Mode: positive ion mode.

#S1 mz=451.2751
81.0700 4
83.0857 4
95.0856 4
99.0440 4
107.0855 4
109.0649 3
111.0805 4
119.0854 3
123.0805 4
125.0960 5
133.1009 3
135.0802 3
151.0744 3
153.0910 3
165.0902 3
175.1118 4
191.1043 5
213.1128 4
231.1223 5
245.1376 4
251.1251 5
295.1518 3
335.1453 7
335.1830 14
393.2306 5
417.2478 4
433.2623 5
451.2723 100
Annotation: Small ions: 133.1009 C10H13+, 119.0854 C9H11+, 107.0855 C8H11+, 95.0856 C7H11+, 83.0857 C6H11+, 81.0700 C6H9+. Candidate ion formulas, none certain: C19H39N4O8+ (89% of fragment height). Observed at 164 s.

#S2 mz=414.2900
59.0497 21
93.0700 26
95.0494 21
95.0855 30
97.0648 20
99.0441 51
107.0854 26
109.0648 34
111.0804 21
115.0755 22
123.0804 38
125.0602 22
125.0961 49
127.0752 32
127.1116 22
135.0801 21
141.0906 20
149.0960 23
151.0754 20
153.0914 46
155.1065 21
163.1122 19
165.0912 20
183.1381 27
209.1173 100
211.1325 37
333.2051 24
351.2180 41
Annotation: Small ions: 107.0854 C8H11+, 95.0855 C7H11+, 93.0700 C7H9+, 59.0497 C3H7O+. Observed at 161 s.

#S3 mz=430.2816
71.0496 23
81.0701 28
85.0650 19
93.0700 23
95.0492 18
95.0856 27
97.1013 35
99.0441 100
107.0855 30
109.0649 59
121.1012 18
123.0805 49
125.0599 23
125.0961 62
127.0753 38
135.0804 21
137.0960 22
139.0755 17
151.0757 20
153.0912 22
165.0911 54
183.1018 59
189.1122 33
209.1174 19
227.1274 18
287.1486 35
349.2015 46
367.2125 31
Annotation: Ion C22H40NO7+, likely [M+NH4]+ of C22H36O7; structure open. Observed at 161 s.
Assigned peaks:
  367.2125 C20H31O6+ (loss of C2H9NO)
  349.2015 C20H29O5+ (loss of C2H11NO2)
  287.1486 C14H23O6+ (loss of C8H17NO)
  227.1274 C12H19O4+
  209.1174 C12H17O3+
  189.1122 C9H17O4+
  183.1018 C10H15O3+
  165.0911 C10H13O2+
  153.0912 C9H13O2+
  151.0757 C9H11O2+
  139.0755 C8H11O2+
  137.0960 C9H13O+
  135.0804 C9H11O+
  127.0753 C7H11O2+
  125.0961 C8H13O+
  125.0599 C7H9O2+
  123.0805 C8H11O+
  121.1012 C9H13+
  109.0649 C7H9O+
  107.0855 C8H11+
  99.0441 C5H7O2+
  97.1013 C7H13+
  95.0856 C7H11+
  95.0492 C6H7O+
  93.0700 C7H9+
  85.0650 C5H9O+
  81.0701 C6H9+
  71.0496 C4H7O+

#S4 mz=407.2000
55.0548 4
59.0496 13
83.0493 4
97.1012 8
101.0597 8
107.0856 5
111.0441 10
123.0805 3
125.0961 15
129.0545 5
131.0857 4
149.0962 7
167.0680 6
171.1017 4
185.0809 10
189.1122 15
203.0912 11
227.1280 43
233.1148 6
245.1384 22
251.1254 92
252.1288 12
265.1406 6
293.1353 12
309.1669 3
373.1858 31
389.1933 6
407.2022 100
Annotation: Small ions: 107.0856 C8H11+, 97.1012 C7H13+, 59.0496 C3H7O+. Observed at 160 s.

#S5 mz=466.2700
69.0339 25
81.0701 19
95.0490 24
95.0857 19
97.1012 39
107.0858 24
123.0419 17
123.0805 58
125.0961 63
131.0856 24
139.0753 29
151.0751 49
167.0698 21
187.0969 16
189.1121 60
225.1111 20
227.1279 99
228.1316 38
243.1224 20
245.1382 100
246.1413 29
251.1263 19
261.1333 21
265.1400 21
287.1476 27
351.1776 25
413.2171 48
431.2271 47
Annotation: Small ions: 131.0856 C10H11+, 107.0858 C8H11+, 97.1012 C7H13+, 95.0857 C7H11+, 81.0701 C6H9+. Observed at 163 s.

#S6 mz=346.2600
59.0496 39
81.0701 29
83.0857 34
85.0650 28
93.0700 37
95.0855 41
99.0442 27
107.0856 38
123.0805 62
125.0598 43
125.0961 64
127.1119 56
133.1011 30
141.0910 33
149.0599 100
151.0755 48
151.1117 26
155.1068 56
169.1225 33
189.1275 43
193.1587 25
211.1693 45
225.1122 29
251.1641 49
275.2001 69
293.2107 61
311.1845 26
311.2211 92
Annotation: Ion formula probably C18H36NO5+. This scan alone may not settle the call. Observed at 161 s.
Assigned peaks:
  311.2211 C18H31O4+ (loss of H2O + NH3)
  293.2107 C18H29O3+ (loss of 2 H2O + NH3)
  275.2001 C18H27O2+ (loss of H9NO3)
  251.1641 C15H23O3+ (loss of C3H13NO2)
  211.1693 C13H23O2+ (loss of C5H13NO3)
  189.1275 C13H17O+ (loss of C5H19NO4)
  169.1225 C10H17O2+ (loss of C8H19NO3)
  155.1068 C9H15O2+ (loss of C9H21NO3)
  151.1117 C10H15O+ (loss of C8H21NO4)
  151.0755 C9H11O2+ (loss of C9H25NO3)
  149.0599 C9H9O2+ (loss of C9H27NO3)
  141.0910 C8H13O2+
  133.1011 C10H13+
  127.1119 C8H15O+
  125.0961 C8H13O+
  125.0598 C7H9O2+
  123.0805 C8H11O+
  107.0856 C8H11+
  99.0442 C5H7O2+
  95.0855 C7H11+
  93.0700 C7H9+
  85.0650 C5H9O+
  83.0857 C6H11+
  81.0701 C6H9+
  59.0496 C3H7O+

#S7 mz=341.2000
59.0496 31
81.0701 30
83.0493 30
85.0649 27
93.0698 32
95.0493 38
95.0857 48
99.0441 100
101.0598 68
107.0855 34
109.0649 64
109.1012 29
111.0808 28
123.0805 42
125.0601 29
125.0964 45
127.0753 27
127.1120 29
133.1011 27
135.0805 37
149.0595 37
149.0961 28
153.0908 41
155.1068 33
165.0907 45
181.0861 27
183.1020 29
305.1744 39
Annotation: Small ions: 133.1011 C10H13+, 109.1012 C8H13+, 107.0855 C8H11+, 95.0857 C7H11+, 93.0698 C7H9+, 81.0701 C6H9+, 59.0496 C3H7O+. Observed at 161 s.

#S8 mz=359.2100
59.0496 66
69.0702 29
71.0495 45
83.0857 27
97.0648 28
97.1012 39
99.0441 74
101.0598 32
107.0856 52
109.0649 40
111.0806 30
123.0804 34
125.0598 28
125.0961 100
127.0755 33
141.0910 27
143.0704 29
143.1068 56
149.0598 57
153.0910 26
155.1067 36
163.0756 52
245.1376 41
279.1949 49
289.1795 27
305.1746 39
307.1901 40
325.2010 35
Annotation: Small ions: 107.0856 C8H11+, 97.1012 C7H13+, 83.0857 C6H11+, 69.0702 C5H9+, 59.0496 C3H7O+. Observed at 160 s.

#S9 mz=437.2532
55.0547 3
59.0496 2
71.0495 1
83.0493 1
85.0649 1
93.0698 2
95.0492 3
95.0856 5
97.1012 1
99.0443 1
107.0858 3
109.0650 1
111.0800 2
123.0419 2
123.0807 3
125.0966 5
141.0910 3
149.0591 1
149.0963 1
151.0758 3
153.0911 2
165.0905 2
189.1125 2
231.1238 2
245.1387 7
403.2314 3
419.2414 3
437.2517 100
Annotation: Precursor loses H2O to 419.2414. Candidate ion formulas, none certain: C24H37O7+ (91% of fragment height); C25H33N4O3+ (94% of fragment height). If C24H37O7+: fragments: 419.2414 C24H35O6+, 245.1387 C12H21O5+, 231.1238 C11H19O5+, 189.1125 C9H17O4+, 165.0905 C10H13O2+, 153.0911 C9H13O2+, 151.0758 C9H11O2+, 149.0963 C10H13O+, 149.0591 C9H9O2+, 141.0910 C8H13O2+, 125.0966 C8H13O+, 123.0807 C8H11O+, 111.0800 C7H11O+, 109.0650 C7H9O+, 107.0858 C8H11+, 99.0443 C5H7O2+, 97.1012 C7H13+, 95.0856 C7H11+, 95.0492 C6H7O+, 93.0698 C7H9+, 85.0649 C5H9O+, 83.0493 C5H7O+, 71.0495 C4H7O+, 59.0496 C3H7O+, 55.0547 C4H7+. Observed at 161 s.

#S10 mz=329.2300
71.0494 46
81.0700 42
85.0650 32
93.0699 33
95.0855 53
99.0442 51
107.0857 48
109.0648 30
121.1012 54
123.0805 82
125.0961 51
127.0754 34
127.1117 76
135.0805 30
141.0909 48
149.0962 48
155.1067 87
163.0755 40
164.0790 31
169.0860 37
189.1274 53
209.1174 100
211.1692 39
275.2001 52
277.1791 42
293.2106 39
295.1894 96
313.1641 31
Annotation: Ion C18H33O5+, likely [M+H]+ of C18H32O5; structure open. Observed at 162 s.
Assigned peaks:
  295.1894 C17H27O4+ (loss of CH6O)
  293.2106 C18H29O3+ (loss of 2 H2O)
  277.1791 C17H25O3+ (loss of CH8O2)
  275.2001 C18H27O2+ (loss of 3 H2O)
  211.1692 C13H23O2+ (loss of C5H10O3)
  169.0860 C9H13O3+ (loss of C9H20O2)
  163.0755 C10H11O2+ (loss of C8H22O3)
  155.1067 C9H15O2+ (loss of C9H18O3)
  149.0962 C10H13O+ (loss of C8H20O4)
  141.0909 C8H13O2+ (loss of C10H20O3)
  135.0805 C9H11O+ (loss of C9H22O4)
  127.1117 C8H15O+
  127.0754 C7H11O2+
  125.0961 C8H13O+
  123.0805 C8H11O+
  121.1012 C9H13+
  109.0648 C7H9O+
  107.0857 C8H11+
  99.0442 C5H7O2+
  95.0855 C7H11+
  93.0699 C7H9+
  85.0650 C5H9O+
  81.0700 C6H9+
  71.0494 C4H7O+

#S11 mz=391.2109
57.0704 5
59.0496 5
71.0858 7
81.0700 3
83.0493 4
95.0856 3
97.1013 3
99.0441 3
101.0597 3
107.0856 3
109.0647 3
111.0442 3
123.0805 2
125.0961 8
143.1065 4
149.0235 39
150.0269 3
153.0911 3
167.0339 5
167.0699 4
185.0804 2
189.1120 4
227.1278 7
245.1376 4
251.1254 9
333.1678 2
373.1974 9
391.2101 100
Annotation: Ion C20H32NaO6+, likely [M+Na]+ of C20H32O6; structure open. Observed at 160 s.
Assigned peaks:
  391.2101 C20H32NaO6+ (precursor)
  373.1974 C20H30NaO5+ (loss of H2O)
  251.1254 C12H20NaO4+ (loss of C8H12O2)
  227.1278 C12H19O4+ (loss of C8H13NaO2)
  189.1120 C9H17O4+
  185.0804 C9H13O4+
  167.0699 C9H11O3+
  167.0339 C8H7O4+
  153.0911 C9H13O2+
  149.0235 C8H5O3+
  143.1065 C8H15O2+
  125.0961 C8H13O+
  123.0805 C8H11O+
  111.0442 C6H7O2+
  109.0647 C7H9O+
  107.0856 C8H11+
  101.0597 C5H9O2+
  99.0441 C5H7O2+
  97.1013 C7H13+
  95.0856 C7H11+
  83.0493 C5H7O+
  81.0700 C6H9+
  71.0858 C5H11+
  59.0496 C3H7O+
  57.0704 C4H9+

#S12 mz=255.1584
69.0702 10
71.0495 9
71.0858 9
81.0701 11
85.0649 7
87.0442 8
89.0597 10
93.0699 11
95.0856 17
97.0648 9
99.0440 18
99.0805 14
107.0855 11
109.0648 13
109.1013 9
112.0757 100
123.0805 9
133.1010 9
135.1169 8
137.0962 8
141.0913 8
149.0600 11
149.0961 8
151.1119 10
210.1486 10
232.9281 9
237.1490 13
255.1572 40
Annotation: Composition C14H23O4+; not identified further. This scan alone may not settle the call. Observed at 161 s.

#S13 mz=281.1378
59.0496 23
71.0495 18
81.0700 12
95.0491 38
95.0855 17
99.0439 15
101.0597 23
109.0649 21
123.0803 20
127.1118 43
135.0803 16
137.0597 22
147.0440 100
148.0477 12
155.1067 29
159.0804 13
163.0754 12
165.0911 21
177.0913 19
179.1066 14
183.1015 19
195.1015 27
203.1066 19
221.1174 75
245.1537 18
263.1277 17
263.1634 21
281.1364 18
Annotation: Ion C15H21O5+, likely [M+H]+ of C15H20O5; structure open. Observed at 164 s.
Ranked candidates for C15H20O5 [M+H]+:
  Phaseic acid, CC(C=CC1(O)C2(C)COC1(C)CC(=O)C2)=CC(=O)O (31%)
  something else (69%)
Assigned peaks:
  281.1364 C15H21O5+ (precursor)
  263.1277 C15H19O4+ (loss of H2O)
  221.1174 C13H17O3+ (loss of C2H4O2)
  203.1066 C13H15O2+ (loss of C2H6O3)
  195.1015 C11H15O3+ (loss of C4H6O2)
  183.1015 C10H15O3+ (loss of C5H6O2)
  179.1066 C11H15O2+ (loss of C4H6O3)
  177.0913 C11H13O2+ (loss of C4H8O3)
  165.0911 C10H13O2+ (loss of C5H8O3)
  163.0754 C10H11O2+ (loss of C5H10O3)
  159.0804 C11H11O+ (loss of C4H10O4)
  155.1067 C9H15O2+ (loss of C6H6O3)
  147.0440 C9H7O2+ (loss of C6H14O3)
  137.0597 C8H9O2+ (loss of C7H12O3)
  135.0803 C9H11O+ (loss of C6H10O4)
  127.1118 C8H15O+ (loss of C7H6O4)
  123.0803 C8H11O+ (loss of C7H10O4)
  109.0649 C7H9O+ (loss of C8H12O4)
  101.0597 C5H9O2+ (loss of C10H12O3)
  99.0439 C5H7O2+ (loss of C10H14O3)
  95.0855 C7H11+ (loss of C8H10O5)
  95.0491 C6H7O+ (loss of C9H14O4)
  81.0700 C6H9+
  71.0495 C4H7O+
  59.0496 C3H7O+

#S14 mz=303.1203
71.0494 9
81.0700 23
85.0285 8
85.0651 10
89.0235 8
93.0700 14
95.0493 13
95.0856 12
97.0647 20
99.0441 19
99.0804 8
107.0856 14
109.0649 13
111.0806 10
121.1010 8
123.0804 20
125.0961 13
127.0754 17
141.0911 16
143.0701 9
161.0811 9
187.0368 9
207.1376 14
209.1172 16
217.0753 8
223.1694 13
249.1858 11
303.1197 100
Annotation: Ion C15H20NaO5+, likely [M+Na]+ of C15H20O5; structure open. Observed at 165 s.
Assigned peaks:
  303.1197 C15H20NaO5+ (precursor)
  209.1172 C12H17O3+ (loss of C3H3NaO2)
  207.1376 C13H19O2+ (loss of C2HNaO3)
  187.0368 C9H8NaO3+ (loss of C6H12O2)
  161.0811 C7H13O4+ (loss of C8H7NaO)
  143.0701 C7H11O3+ (loss of C8H9NaO2)
  141.0911 C8H13O2+ (loss of C7H7NaO3)
  127.0754 C7H11O2+ (loss of C8H9NaO3)
  125.0961 C8H13O+ (loss of C7H7NaO4)
  123.0804 C8H11O+ (loss of C7H9NaO4)
  121.1010 C9H13+ (loss of C6H7NaO5)
  111.0806 C7H11O+ (loss of C8H9NaO4)
  109.0649 C7H9O+ (loss of C8H11NaO4)
  107.0856 C8H11+ (loss of C7H9NaO5)
  99.0804 C6H11O+
  99.0441 C5H7O2+
  97.0647 C6H9O+
  95.0856 C7H11+
  95.0493 C6H7O+
  93.0700 C7H9+
  89.0235 C3H5O3+
  85.0651 C5H9O+
  85.0285 C4H5O2+
  81.0700 C6H9+
  71.0494 C4H7O+

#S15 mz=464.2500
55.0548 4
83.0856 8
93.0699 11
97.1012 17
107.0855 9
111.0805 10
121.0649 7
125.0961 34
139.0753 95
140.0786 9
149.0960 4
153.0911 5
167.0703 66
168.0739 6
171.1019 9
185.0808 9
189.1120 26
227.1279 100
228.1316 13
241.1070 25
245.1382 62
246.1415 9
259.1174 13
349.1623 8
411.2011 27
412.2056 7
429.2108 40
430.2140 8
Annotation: Ion formula probably C21H38NO10+. Observed at 164 s.
Assigned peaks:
  429.2108 C21H33O9+ (loss of H2O + NH3)
  411.2011 C21H31O8+ (loss of 2 H2O + NH3)
  349.1623 C19H25O6+ (loss of C2H13NO4)
  259.1174 C12H19O6+
  245.1382 C12H21O5+
  241.1070 C12H17O5+
  227.1279 C12H19O4+
  189.1120 C9H17O4+
  185.0808 C9H13O4+
  171.1019 C9H15O3+
  167.0703 C9H11O3+
  153.0911 C9H13O2+
  149.0960 C10H13O+
  139.0753 C8H11O2+
  125.0961 C8H13O+
  121.0649 C8H9O+
  111.0805 C7H11O+
  107.0855 C8H11+
  97.1012 C7H13+
  93.0699 C7H9+
  83.0856 C6H11+
  55.0548 C4H7+

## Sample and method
Organism or sample type: Homo sapiens
Instrument: Q Exactive
Material: oral cavity swab
Method: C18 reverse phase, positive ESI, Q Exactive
Time: day 7
Extract: ethanol-water (9:1)
